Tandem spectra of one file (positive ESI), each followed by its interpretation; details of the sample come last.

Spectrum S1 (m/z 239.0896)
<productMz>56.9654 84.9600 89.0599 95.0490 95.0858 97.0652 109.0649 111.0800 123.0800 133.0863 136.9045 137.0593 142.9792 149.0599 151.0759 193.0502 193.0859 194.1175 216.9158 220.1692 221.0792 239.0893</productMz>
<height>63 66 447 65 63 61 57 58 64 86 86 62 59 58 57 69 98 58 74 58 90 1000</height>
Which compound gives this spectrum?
Neutral losses: H2O to 221.0792. Low-mass fragments fit 133.0863 C6H13O3+, 109.0649 C7H9O+, 97.0652 C6H9O+, 95.0858 C7H11+, 95.0490 C6H7O+, 89.0599 C4H9O2+. Often a marker: 133.0863 (polyethylene glycol unit), 89.0599 (polyethylene glycol unit); isomers are possible. Formula: undetermined. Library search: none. RT = 1.1 min

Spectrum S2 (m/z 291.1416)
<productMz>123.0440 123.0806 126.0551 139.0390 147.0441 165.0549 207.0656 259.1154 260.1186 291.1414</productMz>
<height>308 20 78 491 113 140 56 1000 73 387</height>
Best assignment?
Neutral losses: CH4O to 259.1154. Low-mass fragments fit 126.0551 C6H8NO2+, 123.0440 C7H7O2+. Formula candidates: C11H24NaO7+, score 0.25. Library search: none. RT = 1.1 min

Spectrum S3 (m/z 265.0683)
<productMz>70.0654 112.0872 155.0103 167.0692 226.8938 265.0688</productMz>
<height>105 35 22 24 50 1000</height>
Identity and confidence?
Low-mass fragments fit 112.0872 C5H10N3+, 70.0654 C4H8N+. Often a marker: 70.0654 (proline immonium); isomers are possible. Formula: undetermined. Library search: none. RT = 1.1 min

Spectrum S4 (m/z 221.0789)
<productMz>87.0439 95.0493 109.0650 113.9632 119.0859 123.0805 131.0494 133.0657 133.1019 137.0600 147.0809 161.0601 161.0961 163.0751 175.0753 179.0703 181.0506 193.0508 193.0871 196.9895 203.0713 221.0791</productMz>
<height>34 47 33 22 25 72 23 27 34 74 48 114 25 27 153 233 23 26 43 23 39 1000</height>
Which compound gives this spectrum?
Ion C10H14NaO4+, likely [M+Na]+ of C10H14O4; structure open. This ion alone may not settle the call. Confidence 0.79. RT = 1.2 min.
Annotated peaks: 87.0439: C4H7O2+; 95.0493: C6H7O+; 109.0650: C7H9O+; 119.0859: C9H11+; 123.0805: C8H11O+ (C2H3NaO3 lost); 131.0494: C9H7O+ (CH7NaO3 lost); 133.0657: C9H9O+ (CH5NaO3 lost); 137.0600: C8H9O2+ (C2H5NaO2 lost); 147.0809: C10H11O+ (H3NaO3 lost); 161.0601: C10H9O2+ (H5NaO2 lost); 163.0751: C10H11O2+ (H3NaO2 lost); 179.0703: C10H11O3+ (H3NaO lost); 221.0791: precursor

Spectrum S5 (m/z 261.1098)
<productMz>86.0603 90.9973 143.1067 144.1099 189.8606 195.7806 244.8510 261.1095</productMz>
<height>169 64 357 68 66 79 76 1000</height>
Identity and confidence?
Low-mass fragments fit 143.1067 C8H15O2+, 86.0603 C4H8NO+. Formula: undetermined. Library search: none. RT = 1.2 min

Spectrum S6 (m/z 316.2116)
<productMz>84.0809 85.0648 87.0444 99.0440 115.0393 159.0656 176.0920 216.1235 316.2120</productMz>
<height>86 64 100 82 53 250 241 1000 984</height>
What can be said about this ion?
Tentatively COC(=O)CCC(=O)OCCN1C(C)(C)CC(O)CC1(C)C (C16H29NO5, [M+H]+). Confidence 0.65. RT = 1.3 min.
Candidates for C16H29NO5 [M+H]+, with the chance of each: COC(=O)CCC(=O)OCCN1C(C)(C)CC(O)CC1(C)C, p=0.65; C=C(CC(=O)OC)OOCCN1C(C)(C)CC(O)CC1(C)C, p=0.06; COC(=O)CCC(=O)OCCN1C(C)(C)CCC(O)C1(C)C, p=0.03; none of these, p=0.26
Annotated peaks: 84.0809: C5H10N+; 85.0648: C5H9O+; 87.0444: C4H7O2+; 99.0440: C5H7O2+; 115.0393: C5H7O3+; 159.0656: C7H11O4+; 176.0920: C7H14NO4+; 216.1235: C10H18NO4+; 316.2120: precursor

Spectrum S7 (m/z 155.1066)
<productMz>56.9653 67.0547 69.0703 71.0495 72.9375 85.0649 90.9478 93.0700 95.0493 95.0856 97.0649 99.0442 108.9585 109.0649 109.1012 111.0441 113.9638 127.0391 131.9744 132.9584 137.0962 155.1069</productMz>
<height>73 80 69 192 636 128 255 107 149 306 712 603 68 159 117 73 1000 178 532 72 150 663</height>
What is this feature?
Ion C9H15O2+, likely [M+H]+ of C9H14O2; structure open. Confidence 0.86. RT = 1.3 min.
Annotated peaks: 67.0547: C5H7+ (C4H8O2 lost); 69.0703: C5H9+ (C4H6O2 lost); 71.0495: C4H7O+ (C5H8O lost); 85.0649: C5H9O+ (C4H6O lost); 93.0700: C7H9+ (C2H6O2 lost); 95.0493: C6H7O+ (C3H8O lost); 95.0856: C7H11+ (C2H4O2 lost); 97.0649: C6H9O+ (C3H6O lost); 99.0442: C5H7O2+ (C4H8 lost); 109.0649: C7H9O+ (C2H6O lost); 109.1012: C8H13+ (CH2O2 lost); 111.0441: C6H7O2+ (C3H8 lost); 137.0962: C9H13O+ (H2O lost); 155.1069: precursor

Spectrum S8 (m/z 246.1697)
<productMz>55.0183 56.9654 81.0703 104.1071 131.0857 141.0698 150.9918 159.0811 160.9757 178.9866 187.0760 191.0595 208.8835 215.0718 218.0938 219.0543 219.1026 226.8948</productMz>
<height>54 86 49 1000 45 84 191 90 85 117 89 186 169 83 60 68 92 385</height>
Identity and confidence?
Composition C12H24NO4+; not identified further. RT = 1.3 min

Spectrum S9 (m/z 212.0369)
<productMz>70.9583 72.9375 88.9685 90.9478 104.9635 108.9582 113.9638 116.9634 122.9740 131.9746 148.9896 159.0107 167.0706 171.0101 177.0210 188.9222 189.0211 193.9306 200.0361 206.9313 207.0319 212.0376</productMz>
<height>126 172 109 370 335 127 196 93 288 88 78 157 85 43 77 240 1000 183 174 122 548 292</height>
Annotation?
Probably not a sample metabolite as such: iron adduct ion, FeC8H14NO2+. Confidence 0.92. RT = 1.4 min

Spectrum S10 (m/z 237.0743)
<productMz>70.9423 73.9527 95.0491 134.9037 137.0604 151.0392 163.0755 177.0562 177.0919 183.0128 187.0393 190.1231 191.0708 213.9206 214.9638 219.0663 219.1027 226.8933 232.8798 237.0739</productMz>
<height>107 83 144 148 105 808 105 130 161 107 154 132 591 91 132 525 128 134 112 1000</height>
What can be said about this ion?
Low-mass fragments fit 137.0604 C8H9O2+, 95.0491 C6H7O+. Formula: undetermined. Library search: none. RT = 1.4 min

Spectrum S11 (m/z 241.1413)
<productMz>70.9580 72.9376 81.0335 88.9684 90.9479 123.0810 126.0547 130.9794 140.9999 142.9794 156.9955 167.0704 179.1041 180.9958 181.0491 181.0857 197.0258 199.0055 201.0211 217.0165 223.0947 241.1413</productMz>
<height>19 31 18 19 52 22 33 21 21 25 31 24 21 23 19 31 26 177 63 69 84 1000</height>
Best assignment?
Formula: undetermined. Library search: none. RT = 1.4 min

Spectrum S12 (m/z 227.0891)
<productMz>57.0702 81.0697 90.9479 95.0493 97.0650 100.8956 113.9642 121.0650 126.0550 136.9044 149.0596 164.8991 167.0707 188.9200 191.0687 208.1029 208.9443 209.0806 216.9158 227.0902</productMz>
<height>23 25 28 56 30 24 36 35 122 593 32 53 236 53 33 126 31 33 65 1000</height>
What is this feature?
Low-mass fragments fit 97.0650 C6H9O+. Formula: undetermined. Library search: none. RT = 1.5 min

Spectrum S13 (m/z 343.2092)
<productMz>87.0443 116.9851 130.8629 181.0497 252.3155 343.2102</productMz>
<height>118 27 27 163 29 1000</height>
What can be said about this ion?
Ion formula probably C16H32NaO6+. RT = 1.5 min

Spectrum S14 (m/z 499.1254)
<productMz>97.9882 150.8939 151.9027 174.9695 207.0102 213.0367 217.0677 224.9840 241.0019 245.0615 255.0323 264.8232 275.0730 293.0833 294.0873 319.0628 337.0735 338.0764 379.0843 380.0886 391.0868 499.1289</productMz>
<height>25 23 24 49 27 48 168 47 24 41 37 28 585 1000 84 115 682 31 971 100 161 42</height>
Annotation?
Neutral losses: C6H10O5 to 337.0735, C6H12O6 to 319.0628. Formula: undetermined. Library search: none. RT = 1.5 min

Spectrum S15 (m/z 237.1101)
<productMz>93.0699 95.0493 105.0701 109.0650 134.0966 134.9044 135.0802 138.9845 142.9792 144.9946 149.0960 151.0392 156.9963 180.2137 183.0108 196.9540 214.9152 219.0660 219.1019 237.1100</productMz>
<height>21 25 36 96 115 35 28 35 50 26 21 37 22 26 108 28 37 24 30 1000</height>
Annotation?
Low-mass fragments fit 149.0960 C10H13O+, 135.0802 C9H11O+, 134.0966 C9H12N+, 109.0650 C7H9O+, 95.0493 C6H7O+, 93.0699 C7H9+. Formula: undetermined. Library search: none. RT = 1.5 min

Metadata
MS platform: Q Exactive
Run type: blank
Method: C18 RP-UHPLC Q Exactive positive
Dataset: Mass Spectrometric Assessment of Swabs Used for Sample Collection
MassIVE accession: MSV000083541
